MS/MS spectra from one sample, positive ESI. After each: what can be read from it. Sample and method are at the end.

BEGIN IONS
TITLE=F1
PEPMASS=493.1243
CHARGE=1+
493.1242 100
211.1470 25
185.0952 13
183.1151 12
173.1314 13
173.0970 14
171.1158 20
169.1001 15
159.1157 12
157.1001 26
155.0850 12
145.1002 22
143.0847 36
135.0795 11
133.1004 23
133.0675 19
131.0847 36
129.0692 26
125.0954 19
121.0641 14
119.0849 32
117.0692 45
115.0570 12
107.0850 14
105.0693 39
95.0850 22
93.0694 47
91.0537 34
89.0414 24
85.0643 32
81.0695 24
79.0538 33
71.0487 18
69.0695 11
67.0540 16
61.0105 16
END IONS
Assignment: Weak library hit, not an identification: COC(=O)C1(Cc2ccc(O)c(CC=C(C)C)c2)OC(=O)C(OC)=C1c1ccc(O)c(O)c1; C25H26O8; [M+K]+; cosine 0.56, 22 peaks. Formula candidates: C22H25N2O9S+, score 0.15; C30H21O7+, score 0.10. Low-mass fragments fit 173.1314 C13H17+, 171.1158 C13H15+, 169.1001 C13H13+, 159.1157 C12H15+, 157.1001 C12H13+, 155.0850 C12H11+, 145.1002 C11H13+, 143.0847 C11H11+, 135.0795 C9H11O+, 133.1004 C10H13+, 131.0847 C10H11+, 129.0692 C10H9+, 125.0954 C8H13O+, 121.0641 C8H9O+, 119.0849 C9H11+, 117.0692 C9H9+, 107.0850 C8H11+, 105.0693 C8H9+, 95.0850 C7H11+, 93.0694 C7H9+, 91.0537 C7H7+, 85.0643 C5H9O+, 81.0695 C6H9+, 79.0538 C6H7+, 71.0487 C4H7O+, 69.0695 C5H9+, 67.0540 C5H7+. Commonly read as 91.0537 (benzyl or tropylium), though other structures fit. Retention time: 504 s.

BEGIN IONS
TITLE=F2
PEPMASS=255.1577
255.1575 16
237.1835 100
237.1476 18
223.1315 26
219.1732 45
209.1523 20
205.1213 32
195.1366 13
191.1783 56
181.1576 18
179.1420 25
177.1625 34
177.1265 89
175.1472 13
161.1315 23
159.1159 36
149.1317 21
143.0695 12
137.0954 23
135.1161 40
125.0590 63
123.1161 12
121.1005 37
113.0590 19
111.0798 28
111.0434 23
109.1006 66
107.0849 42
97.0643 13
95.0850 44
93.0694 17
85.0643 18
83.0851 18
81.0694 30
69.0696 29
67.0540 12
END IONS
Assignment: Ion C14H23O4+, likely [M+H]+ of C14H22O4; structure open. Retention time: 507 s.
Peak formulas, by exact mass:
  67.0540 C5H7+ (C9H16O4 lost)
  69.0696 C5H9+ (C9H14O4 lost)
  81.0694 C6H9+ (C8H14O4 lost)
  83.0851 C6H11+ (C8H12O4 lost)
  85.0643 C5H9O+ (C9H14O3 lost)
  93.0694 C7H9+ (C7H14O4 lost)
  95.0850 C7H11+ (C7H12O4 lost)
  97.0643 C6H9O+ (C8H14O3 lost)
  107.0849 C8H11+ (C6H12O4 lost)
  109.1006 C8H13+ (C6H10O4 lost)
  111.0434 C6H7O2+ (C8H16O2 lost)
  111.0798 C7H11O+ (C7H12O3 lost)
  113.0590 C6H9O2+ (C8H14O2 lost)
  121.1005 C9H13+ (C5H10O4 lost)
  123.1161 C9H15+ (C5H8O4 lost)
  125.0590 C7H9O2+ (C7H14O2 lost)
  135.1161 C10H15+ (C4H8O4 lost)
  137.0954 C9H13O+ (C5H10O3 lost)
  143.0695 C7H11O3+ (C7H12O lost)
  149.1317 C11H17+ (C3H6O4 lost)
  159.1159 C12H15+ (C2H8O4 lost)
  161.1315 C12H17+ (C2H6O4 lost)
  175.1472 C13H19+ (CH4O4 lost)
  177.1265 C12H17O+ (C2H6O3 lost)
  177.1625 C13H21+ (CH2O4 lost)
  179.1420 C12H19O+ (C2H4O3 lost)
  181.1576 C12H21O+ (C2H2O3 lost)
  195.1366 C12H19O2+ (C2H4O2 lost)
  205.1213 C13H17O2+ (CH6O2 lost)
  209.1523 C13H21O2+ (CH2O2 lost)
  223.1315 C13H19O3+ (CH4O lost)
  237.1476 C14H21O3+ (H2O lost)
  255.1575 C14H23O4+ precursor

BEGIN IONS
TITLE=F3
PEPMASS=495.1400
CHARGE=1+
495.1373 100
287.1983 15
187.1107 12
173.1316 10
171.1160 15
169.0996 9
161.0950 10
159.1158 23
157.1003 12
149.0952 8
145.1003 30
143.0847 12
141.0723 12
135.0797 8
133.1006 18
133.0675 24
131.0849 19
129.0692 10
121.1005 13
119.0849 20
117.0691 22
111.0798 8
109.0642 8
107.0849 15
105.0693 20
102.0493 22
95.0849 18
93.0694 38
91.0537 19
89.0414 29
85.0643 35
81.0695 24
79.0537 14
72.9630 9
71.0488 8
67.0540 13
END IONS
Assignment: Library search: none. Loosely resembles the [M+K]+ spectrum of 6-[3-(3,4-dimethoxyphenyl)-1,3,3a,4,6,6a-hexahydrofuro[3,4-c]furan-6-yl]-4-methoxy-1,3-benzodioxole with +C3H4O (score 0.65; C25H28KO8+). Formula candidates: C22H27N2O9S+, score 0.14. Low-mass fragments fit 173.1316 C13H17+, 171.1160 C13H15+, 159.1158 C12H15+, 157.1003 C12H13+, 149.0952 C10H13O+, 145.1003 C11H13+, 143.0847 C11H11+, 135.0797 C9H11O+, 133.1006 C10H13+, 131.0849 C10H11+, 129.0692 C10H9+, 121.1005 C9H13+, 119.0849 C9H11+, 117.0691 C9H9+, 111.0798 C7H11O+, 109.0642 C7H9O+, 107.0849 C8H11+, 105.0693 C8H9+, 95.0849 C7H11+, 93.0694 C7H9+, 91.0537 C7H7+, 85.0643 C5H9O+, 81.0695 C6H9+, 79.0537 C6H7+, 71.0488 C4H7O+, 67.0540 C5H7+. Commonly read as 91.0537 (benzyl or tropylium), though other structures fit. Retention time: 515 s.

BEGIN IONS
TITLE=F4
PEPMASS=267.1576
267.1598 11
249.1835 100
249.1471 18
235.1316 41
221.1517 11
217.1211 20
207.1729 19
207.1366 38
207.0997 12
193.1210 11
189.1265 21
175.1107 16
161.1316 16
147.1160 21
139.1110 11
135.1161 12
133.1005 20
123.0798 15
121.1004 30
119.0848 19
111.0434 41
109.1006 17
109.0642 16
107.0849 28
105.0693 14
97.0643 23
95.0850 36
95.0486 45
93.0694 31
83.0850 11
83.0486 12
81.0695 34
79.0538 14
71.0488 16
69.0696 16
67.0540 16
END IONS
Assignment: Composition C15H23O4+; not identified further. Retention time: 501 s.
Peak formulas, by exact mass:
  67.0540 C5H7+
  69.0696 C5H9+ (C10H14O4 lost)
  71.0488 C4H7O+ (C11H16O3 lost)
  79.0538 C6H7+ (C9H16O4 lost)
  81.0695 C6H9+ (C9H14O4 lost)
  83.0486 C5H7O+ (C10H16O3 lost)
  83.0850 C6H11+ (C9H12O4 lost)
  93.0694 C7H9+ (C8H14O4 lost)
  95.0486 C6H7O+ (C9H16O3 lost)
  95.0850 C7H11+ (C8H12O4 lost)
  97.0643 C6H9O+ (C9H14O3 lost)
  105.0693 C8H9+ (C7H14O4 lost)
  107.0849 C8H11+ (C7H12O4 lost)
  109.0642 C7H9O+ (C8H14O3 lost)
  109.1006 C8H13+ (C7H10O4 lost)
  111.0434 C6H7O2+ (C9H16O2 lost)
  119.0848 C9H11+ (C6H12O4 lost)
  121.1004 C9H13+ (C6H10O4 lost)
  123.0798 C8H11O+ (C7H12O3 lost)
  133.1005 C10H13+ (C5H10O4 lost)
  135.1161 C10H15+ (C5H8O4 lost)
  139.1110 C9H15O+ (C6H8O3 lost)
  147.1160 C11H15+ (C4H8O4 lost)
  161.1316 C12H17+ (C3H6O4 lost)
  175.1107 C12H15O+ (C3H8O3 lost)
  189.1265 C13H17O+ (C2H6O3 lost)
  193.1210 C12H17O2+ (C3H6O2 lost)
  207.0997 C12H15O3+ (C3H8O lost)
  207.1366 C13H19O2+ (C2H4O2 lost)
  217.1211 C14H17O2+ (CH6O2 lost)
  221.1517 C14H21O2+ (CH2O2 lost)
  235.1316 C14H19O3+ (CH4O lost)
  249.1471 C15H21O3+ (H2O lost)
  267.1598 C15H23O4+ precursor

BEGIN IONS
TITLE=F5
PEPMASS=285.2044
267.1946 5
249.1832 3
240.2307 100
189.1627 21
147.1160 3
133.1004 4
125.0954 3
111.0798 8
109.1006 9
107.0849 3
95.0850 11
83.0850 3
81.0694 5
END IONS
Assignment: Ion C16H29O4+, likely [M+H]+ of C16H28O4; structure open. Some main peaks are unassigned, so the spectrum may be mixed. Retention time: 513 s.

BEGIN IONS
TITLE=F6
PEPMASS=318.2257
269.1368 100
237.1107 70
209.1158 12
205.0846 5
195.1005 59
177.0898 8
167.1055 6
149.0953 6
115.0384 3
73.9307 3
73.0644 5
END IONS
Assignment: Composition C16H32NO5+; not identified further. This scan alone may not settle the call. Some main peaks are unassigned, so the spectrum may be mixed. Retention time: 499 s.

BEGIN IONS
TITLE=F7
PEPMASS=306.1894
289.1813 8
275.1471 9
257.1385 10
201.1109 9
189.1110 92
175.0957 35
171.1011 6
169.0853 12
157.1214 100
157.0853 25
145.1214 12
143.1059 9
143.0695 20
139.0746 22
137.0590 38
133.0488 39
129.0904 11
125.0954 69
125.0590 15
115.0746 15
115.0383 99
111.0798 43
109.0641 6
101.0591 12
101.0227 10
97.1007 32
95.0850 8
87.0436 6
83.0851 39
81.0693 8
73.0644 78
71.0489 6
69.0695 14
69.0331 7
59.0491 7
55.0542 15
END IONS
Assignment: Ion C14H28NO6+, likely [M+NH4]+ of C14H24O6; structure open. Retention time: 513 s.
Peak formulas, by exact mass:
  55.0542 C4H7+
  59.0491 C3H7O+
  69.0331 C4H5O+
  69.0695 C5H9+
  71.0489 C4H7O+
  73.0644 C4H9O+
  81.0693 C6H9+
  83.0851 C6H11+
  87.0436 C4H7O2+
  95.0850 C7H11+
  97.1007 C7H13+
  101.0227 C4H5O3+
  101.0591 C5H9O2+
  109.0641 C7H9O+ (C7H19NO5 lost)
  111.0798 C7H11O+ (C7H17NO5 lost)
  115.0383 C5H7O3+ (C9H21NO3 lost)
  115.0746 C6H11O2+ (C8H17NO4 lost)
  125.0590 C7H9O2+ (C7H19NO4 lost)
  125.0954 C8H13O+ (C6H15NO5 lost)
  129.0904 C7H13O2+ (C7H15NO4 lost)
  133.0488 C5H9O4+ (C9H19NO2 lost)
  137.0590 C8H9O2+ (C6H19NO4 lost)
  139.0746 C8H11O2+ (C6H17NO4 lost)
  143.0695 C7H11O3+ (C7H17NO3 lost)
  143.1059 C8H15O2+ (C6H13NO4 lost)
  145.1214 C8H17O2+ (C6H11NO4 lost)
  157.0853 C8H13O3+ (C6H15NO3 lost)
  157.1214 C9H17O2+ (C5H11NO4 lost)
  171.1011 C9H15O3+ (C5H13NO3 lost)
  175.0957 C8H15O4+ (C6H13NO2 lost)
  189.1110 C9H17O4+ (C5H11NO2 lost)
  201.1109 C10H17O4+ (C4H11NO2 lost)
  275.1471 C13H23O6+ (CH5N lost)

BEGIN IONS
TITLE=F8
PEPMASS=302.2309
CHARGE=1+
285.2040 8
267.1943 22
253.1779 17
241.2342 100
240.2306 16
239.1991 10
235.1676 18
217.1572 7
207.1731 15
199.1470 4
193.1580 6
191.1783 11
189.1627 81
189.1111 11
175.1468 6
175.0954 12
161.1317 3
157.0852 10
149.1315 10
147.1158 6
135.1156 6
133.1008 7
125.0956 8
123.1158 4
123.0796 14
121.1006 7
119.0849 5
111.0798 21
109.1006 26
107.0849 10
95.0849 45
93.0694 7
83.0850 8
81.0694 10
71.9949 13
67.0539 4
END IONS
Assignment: Ion C16H32NO4+, likely [M+NH4]+ of C16H28O4; structure open. Retention time: 514 s.
Peak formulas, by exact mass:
  81.0694 C6H9+
  83.0850 C6H11+
  93.0694 C7H9+
  95.0849 C7H11+
  107.0849 C8H11+ (C8H21NO4 lost)
  109.1006 C8H13+ (C8H19NO4 lost)
  111.0798 C7H11O+ (C9H21NO3 lost)
  119.0849 C9H11+ (C7H21NO4 lost)
  121.1006 C9H13+ (C7H19NO4 lost)
  123.0796 C8H11O+ (C8H21NO3 lost)
  123.1158 C9H15+ (C7H17NO4 lost)
  125.0956 C8H13O+ (C8H19NO3 lost)
  133.1008 C10H13+ (C6H19NO4 lost)
  135.1156 C10H15+ (C6H17NO4 lost)
  147.1158 C11H15+ (C5H17NO4 lost)
  149.1315 C11H17+ (C5H15NO4 lost)
  157.0852 C8H13O3+ (C8H19NO lost)
  175.0954 C8H15O4+ (C8H17N lost)
  175.1468 C13H19+ (C3H13NO4 lost)
  189.1111 C9H17O4+ (C7H15N lost)
  189.1627 C14H21+ (C2H11NO4 lost)
  191.1783 C14H23+ (C2H9NO4 lost)
  193.1580 C13H21O+ (C3H11NO3 lost)
  207.1731 C14H23O+ (C2H9NO3 lost)
  217.1572 C15H21O+ (CH11NO3 lost)
  235.1676 C15H23O2+ (CH9NO2 lost)
  239.1991 C15H27O2+ (CH5NO2 lost)
  240.2306 C15H30NO+ (CH2O3 lost)
  253.1779 C15H25O3+ (CH7NO lost)
  267.1943 C16H27O3+ (H2O + NH3 lost)
  285.2040 C16H29O4+ (NH3 lost)

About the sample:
Listed for the study as a whole: environmental samples, Synechococcus
Mass spectrometer: Q Exactive Plus
Preparation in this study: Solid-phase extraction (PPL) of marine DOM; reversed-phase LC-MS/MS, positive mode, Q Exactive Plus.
Sample metadata: method: positive mode MS2, Q Exactive Plus; material: marine dissolved organic matter
Title: DOM Inter-Laboratory-LCMS-2021-Lab030
Accession: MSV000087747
